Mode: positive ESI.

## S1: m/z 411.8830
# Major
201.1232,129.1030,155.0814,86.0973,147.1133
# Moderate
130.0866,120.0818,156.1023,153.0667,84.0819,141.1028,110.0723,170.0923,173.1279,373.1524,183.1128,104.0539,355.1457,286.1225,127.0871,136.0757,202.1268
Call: Low-mass fragments fit 170.0923 C7H12N3O2+, 156.1023 C8H14NO2+, 155.0814 C7H11N2O2+, 141.1028 C7H13N2O+, 130.0866 C6H12NO2+. Retention time: 3.2 min.

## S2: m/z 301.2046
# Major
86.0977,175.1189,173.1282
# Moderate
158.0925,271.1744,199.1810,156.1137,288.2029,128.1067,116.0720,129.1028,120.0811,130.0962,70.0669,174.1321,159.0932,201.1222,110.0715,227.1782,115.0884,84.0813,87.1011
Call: Low-mass fragments fit 110.0715 C5H8N3+, 84.0813 C5H10N+. Retention time: 3.2 min.

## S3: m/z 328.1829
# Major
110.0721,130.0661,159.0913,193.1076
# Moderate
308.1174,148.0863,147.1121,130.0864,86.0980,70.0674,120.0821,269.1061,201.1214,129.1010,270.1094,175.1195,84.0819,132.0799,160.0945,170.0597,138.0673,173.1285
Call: Low-mass fragments fit 173.1285 C8H17N2O2+, 159.0913 C10H11N2+, 130.0864 C6H12NO2+. Possible markers: 159.0913 (tryptophan immonium). Retention time: 3.2 min.

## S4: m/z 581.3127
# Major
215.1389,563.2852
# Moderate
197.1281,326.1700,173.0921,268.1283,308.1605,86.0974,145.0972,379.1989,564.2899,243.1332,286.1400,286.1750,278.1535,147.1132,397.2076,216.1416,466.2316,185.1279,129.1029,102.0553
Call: Low-mass fragments fit 173.0921 C7H13N2O3+, 145.0972 C6H13N2O2+, 102.0553 C4H8NO2+. Retention time: 3.2 min.

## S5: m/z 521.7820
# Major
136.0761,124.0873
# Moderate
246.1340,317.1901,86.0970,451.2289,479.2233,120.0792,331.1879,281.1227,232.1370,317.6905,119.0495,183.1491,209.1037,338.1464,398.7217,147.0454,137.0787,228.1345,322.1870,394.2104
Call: Low-mass fragments fit 124.0873 C6H10N3+, 86.0970 C5H12N+. Retention time: 3.2 min.

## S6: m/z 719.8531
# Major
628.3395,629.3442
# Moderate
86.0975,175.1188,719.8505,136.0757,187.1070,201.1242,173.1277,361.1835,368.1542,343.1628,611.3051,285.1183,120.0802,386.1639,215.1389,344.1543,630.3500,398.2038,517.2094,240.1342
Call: No confident match or formula. Retention time: 3.2 min.

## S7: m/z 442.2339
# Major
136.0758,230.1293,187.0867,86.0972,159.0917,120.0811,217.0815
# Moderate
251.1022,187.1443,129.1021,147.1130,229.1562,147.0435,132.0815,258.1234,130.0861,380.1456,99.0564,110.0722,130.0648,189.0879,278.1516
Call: Ion C24H32N3O5+, likely [M+H]+ of C24H31N3O5; structure open. Retention time: 3.3 min.
Candidates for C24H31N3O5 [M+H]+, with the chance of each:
- Phe-Leu-Tyr, CC(C)CC(NC(=O)C(N)Cc1ccccc1)C(=O)NC(Cc1ccc(O)cc1)C(=O)O 0.07
- Tyr-Leu-Phe, CC(C)CC(NC(=O)C(N)Cc1ccc(O)cc1)C(=O)NC(Cc1ccccc1)C(=O)O 0.07
- Tyr-Phe-Leu, CC(C)CC(NC(=O)C(Cc1ccccc1)NC(=O)C(N)Cc1ccc(O)cc1)C(=O)O 0.06
- Leu-Tyr-Phe, CC(C)CC(N)C(=O)NC(Cc1ccc(O)cc1)C(=O)NC(Cc1ccccc1)C(=O)O 0.05
- none of these 0.75

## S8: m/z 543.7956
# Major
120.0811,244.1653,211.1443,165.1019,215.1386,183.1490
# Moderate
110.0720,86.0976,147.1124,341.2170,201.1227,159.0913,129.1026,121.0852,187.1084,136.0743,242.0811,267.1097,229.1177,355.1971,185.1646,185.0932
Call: Low-mass fragments fit 159.0913 C10H11N2+. Retention time: 3.3 min.

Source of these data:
Organism: Mus musculus
Instrument: impact
Sample: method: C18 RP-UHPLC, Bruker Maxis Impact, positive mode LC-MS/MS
